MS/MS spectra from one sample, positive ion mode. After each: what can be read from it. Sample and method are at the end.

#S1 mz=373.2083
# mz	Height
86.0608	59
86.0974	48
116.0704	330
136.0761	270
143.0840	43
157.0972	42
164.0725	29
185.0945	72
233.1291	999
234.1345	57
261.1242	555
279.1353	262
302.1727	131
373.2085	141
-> Likely formula C16H28N4O6 ([M+H]+, ion C16H29N4O6+). Likely class: Carboxylic acids and derivatives. This scan alone may not settle the call. Confidence 0.89. Retention 1.2 min.
Possible structures for C16H28N4O6 [M+H]+ (probability): 10% CC(C)CC(NC(=O)CNC(=O)C1CC(O)CN1C(=O)C(C)N)C(=O)O (in silico); 90% none of these
Annotated peaks: 373.2085 C16H29N4O6+ (precursor); 302.1727 C13H24N3O5+ loss of C3H5NO; 279.1353 C14H19N2O4+ loss of C2H10N2O2; 261.1242 C14H17N2O3+; 233.1291 C13H17N2O2+; 157.0972 C7H13N2O2+; 136.0761 C8H10NO+; 116.0704 C5H10NO2+; 86.0974 C5H12N+; 86.0608 C4H8NO+

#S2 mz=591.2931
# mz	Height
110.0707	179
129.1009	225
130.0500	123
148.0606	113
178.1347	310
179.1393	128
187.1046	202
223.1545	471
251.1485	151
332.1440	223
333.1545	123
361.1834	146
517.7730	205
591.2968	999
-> Fragments with one fitting formula: 130.0500 C5H8NO3+. No formula scored well. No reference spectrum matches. Retention 1.4 min.

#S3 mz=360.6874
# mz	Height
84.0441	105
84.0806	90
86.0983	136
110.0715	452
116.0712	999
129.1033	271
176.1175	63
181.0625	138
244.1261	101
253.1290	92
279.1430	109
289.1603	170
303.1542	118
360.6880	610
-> Fragments with one fitting formula: 129.1033 C6H13N2O+, 116.0712 C5H10NO2+, 84.0806 C5H10N+, 84.0441 C4H6NO+. No formula scored well. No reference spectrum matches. Retention 1.3 min.

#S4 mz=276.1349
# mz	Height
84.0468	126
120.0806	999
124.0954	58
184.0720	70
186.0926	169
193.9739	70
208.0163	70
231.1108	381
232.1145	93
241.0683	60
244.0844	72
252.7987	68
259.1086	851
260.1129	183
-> Likely formula C14H17N3O3 ([M+H]+, ion C14H18N3O3+). This scan alone may not settle the call. Confidence 0.85. Retention 1.2 min.
Annotated peaks: 259.1086 C14H15N2O3+ loss of NH3; 186.0926 C12H12NO+ loss of C2H6N2O2; 184.0720 C7H10N3O3+ loss of C7H8; 120.0806 C8H10N+

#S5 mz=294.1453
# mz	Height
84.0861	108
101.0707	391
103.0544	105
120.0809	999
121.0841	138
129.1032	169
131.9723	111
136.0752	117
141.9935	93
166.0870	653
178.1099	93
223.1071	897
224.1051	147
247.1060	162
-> [M+H]+ of C14H19N3O4; a weak lead is Ala-Gly-Phe, CC(N)C(=O)NCC(=O)NC(Cc1ccccc1)C(=O)O or something close to it. Confidence 0.65. Retention 1.2 min.
Possible structures for C14H19N3O4 [M+H]+ (probability): 65% Ala-Gly-Phe, CC(N)C(=O)NCC(=O)NC(Cc1ccccc1)C(=O)O; 35% none of these
Annotated peaks: 224.1051 C12H16O4+•; 223.1071 C11H15N2O3+ loss of C3H5NO; 166.0870 C9H12NO2+; 136.0752 C8H10NO+; 129.1032 C6H13N2O+; 120.0809 C8H10N+; 103.0544 C8H7+; 101.0707 C4H9N2O+

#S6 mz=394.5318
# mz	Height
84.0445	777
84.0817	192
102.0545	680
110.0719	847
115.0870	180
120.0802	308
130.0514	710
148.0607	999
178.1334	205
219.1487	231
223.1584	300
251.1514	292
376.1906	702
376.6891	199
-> Fragments with one fitting formula: 115.0870 C5H11N2O+, 102.0545 C4H8NO2+, 84.0817 C5H10N+, 84.0445 C4H6NO+. Commonly read as 84.0817 (lysine or pipecolate immonium), 84.0445 (glutamate or glutamine fragment), though other structures fit. No formula scored well. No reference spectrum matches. Retention 1.3 min.

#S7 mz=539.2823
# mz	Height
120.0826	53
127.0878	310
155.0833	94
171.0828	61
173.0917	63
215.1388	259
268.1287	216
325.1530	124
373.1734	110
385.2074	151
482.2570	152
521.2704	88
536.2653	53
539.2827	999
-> Likely formula C24H38N6O8 ([M+H]+, ion C24H39N6O8+). Likely class: Polypeptides. This scan alone may not settle the call. Confidence 0.92. Retention 1.2 min.
Possible structures for C24H38N6O8 [M+H]+ (probability): 18% CC(C)C(NC(=O)C1CCCN1C(=O)CNC(=O)C1CC(O)CN1C(=O)C1CCCN1C(=O)CN)C(=O)O (in silico); 82% none of these
Annotated peaks: 539.2827 C24H39N6O8+ (precursor); 521.2704 C24H37N6O7+ loss of H2O; 373.1734 C15H25N4O7+; 268.1287 C12H18N3O4+; 215.1388 C10H19N2O3+; 173.0917 C7H13N2O3+; 127.0878 C6H11N2O+

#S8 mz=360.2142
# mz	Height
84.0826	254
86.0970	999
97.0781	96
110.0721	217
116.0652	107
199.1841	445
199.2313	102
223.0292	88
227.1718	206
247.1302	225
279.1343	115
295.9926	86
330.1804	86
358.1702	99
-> Ion formula probably C16H30N3O6+. Confidence 0.58. Retention 1.2 min.
Possible structures for C16H29N3O6 [M+H]+ (probability): 21% Ile-Ile-Asp, CCC(C)C(N)C(=O)NC(C(=O)NC(CC(=O)O)C(=O)O)C(C)CC; 12% Leu-Leu-Asp, CC(C)CC(N)C(=O)NC(CC(C)C)C(=O)NC(CC(=O)O)C(=O)O; 9% Ile-Leu-Asp, CCC(C)C(N)C(=O)NC(CC(C)C)C(=O)NC(CC(=O)O)C(=O)O; 5% Leu-Ile-Asp, CCC(C)C(NC(=O)C(N)CC(C)C)C(=O)NC(CC(=O)O)C(=O)O; 3% Ile-Asp-Leu, CCC(C)C(N)C(=O)NC(CC(=O)O)C(=O)NC(CC(C)C)C(=O)O; 50% none of these
Annotated peaks: 279.1343 C14H19N2O4+ loss of C2H11NO2; 247.1302 C10H19N2O5+; 110.0721 C5H8N3+; 86.0970 C5H12N+

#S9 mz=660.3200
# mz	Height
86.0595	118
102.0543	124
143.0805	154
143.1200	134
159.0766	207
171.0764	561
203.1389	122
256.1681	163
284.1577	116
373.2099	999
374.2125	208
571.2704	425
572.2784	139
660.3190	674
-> Ion formula probably C27H46N7O12+. Confidence 0.52. Retention 1.3 min.
Annotated peaks: 660.3190 C27H46N7O12+ (precursor); 571.2704 C24H39N6O10+ loss of C3H7NO2; 284.1577 C8H22N5O6+; 203.1389 C9H19N2O3+; 171.0764 C7H11N2O3+; 159.0766 C6H11N2O3+; 102.0543 C4H8NO2+; 86.0595 C4H8NO+

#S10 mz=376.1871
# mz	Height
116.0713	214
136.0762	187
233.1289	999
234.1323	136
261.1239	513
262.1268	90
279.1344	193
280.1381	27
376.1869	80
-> Likely Pro-Tyr-Pro, O=C(NC(Cc1ccc(O)cc1)C(=O)N1CCCC1C(=O)O)C1CCCN1 or a close isomer (C19H25N3O5, [M+H]+). Confidence 0.74. Retention 1.2 min.
Possible structures for C19H25N3O5 [M+H]+ (probability): 74% Pro-Tyr-Pro, O=C(NC(Cc1ccc(O)cc1)C(=O)N1CCCC1C(=O)O)C1CCCN1; 26% none of these
Annotated peaks: 376.1869 C19H26N3O5+ (precursor); 279.1344 C14H19N2O4+ loss of C5H7NO; 261.1239 C14H17N2O3+; 233.1289 C13H17N2O2+; 136.0762 C8H10NO+; 116.0713 C5H10NO2+

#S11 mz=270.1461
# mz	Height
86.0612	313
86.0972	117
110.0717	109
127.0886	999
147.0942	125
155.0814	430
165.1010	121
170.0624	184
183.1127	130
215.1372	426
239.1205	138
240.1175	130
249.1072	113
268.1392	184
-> Ion formula probably C12H20N3O4+. This scan alone may not settle the call. Retention 1.3 min.

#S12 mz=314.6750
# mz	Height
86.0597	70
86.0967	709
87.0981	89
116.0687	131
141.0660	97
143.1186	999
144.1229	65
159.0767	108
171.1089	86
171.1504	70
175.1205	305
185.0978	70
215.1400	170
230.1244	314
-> Fragments with one fitting formula: 86.0967 C5H12N+, 86.0597 C4H8NO+. Commonly read as 86.0967 (leucine or isoleucine immonium), though other structures fit. No formula scored well. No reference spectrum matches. Retention 1.1 min.

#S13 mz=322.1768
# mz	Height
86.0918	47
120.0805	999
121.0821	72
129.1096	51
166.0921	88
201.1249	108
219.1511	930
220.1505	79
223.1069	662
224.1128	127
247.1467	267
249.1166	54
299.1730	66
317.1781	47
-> Likely Val-Phe-Gly, CC(C)C(N)C(=O)NC(Cc1ccccc1)C(=O)NCC(=O)O or a close isomer (C16H23N3O4, [M+H]+). This scan alone may not settle the call. Confidence 0.72. Retention 1.2 min.
Possible structures for C16H23N3O4 [M+H]+ (probability): 72% Val-Phe-Gly, CC(C)C(N)C(=O)NC(Cc1ccccc1)C(=O)NCC(=O)O; 28% none of these
Annotated peaks: 223.1069 C11H15N2O3+ loss of C5H9NO; 219.1511 C13H19N2O+; 201.1249 C9H17N2O3+; 120.0805 C8H10N+

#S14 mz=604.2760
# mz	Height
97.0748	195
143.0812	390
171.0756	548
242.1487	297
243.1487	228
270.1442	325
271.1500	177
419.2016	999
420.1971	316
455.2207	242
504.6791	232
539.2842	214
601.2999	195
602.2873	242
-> Likely formula C24H41N7O9S ([M+H]+, ion C24H42N7O9S+). Likely class: Carboxylic acids and derivatives. This scan alone may not settle the call. Confidence 0.91. Retention 1.3 min.
Possible structures for C24H41N7O9S [M+H]+ (probability): 15% CSCCC(NC(=O)C(NC(=O)CNC(=O)C1CC(O)CN1C(=O)C(CCC(N)=O)NC(=O)CN)C(C)C)C(=O)O (in silico); 85% none of these
Annotated peaks: 539.2842 C24H39N6O8+ loss of H3NOS; 270.1442 C12H20N3O4+; 243.1487 C15H19N2O+; 143.0812 C6H11N2O2+

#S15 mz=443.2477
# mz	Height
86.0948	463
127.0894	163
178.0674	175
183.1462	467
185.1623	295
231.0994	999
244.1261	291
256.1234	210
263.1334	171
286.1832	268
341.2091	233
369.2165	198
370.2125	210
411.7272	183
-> Likely formula C20H34N4O7 ([M+H]+, ion C20H35N4O7+). This scan alone may not settle the call. Confidence 0.76. Retention 1.2 min.
Annotated peaks: 370.2125 C18H30N2O6+•; 369.2165 C17H29N4O5+ loss of C3H6O2; 341.2091 C17H29N2O5+; 263.1334 C9H19N4O5+; 231.0994 C9H15N2O5+

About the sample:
Species named by the depositors: Homo sapiens
Mass spectrometer: maXis
Material: culture supernatant
Strain: Micrococcus luteus SK58
Method: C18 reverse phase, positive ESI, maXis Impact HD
Medium: brain heart infusion broth
Setting: aerobic
Extract: SPE, 100% methanol elution
Data set: HMP cultures full set
Keywords: bacteria, cultures, gut
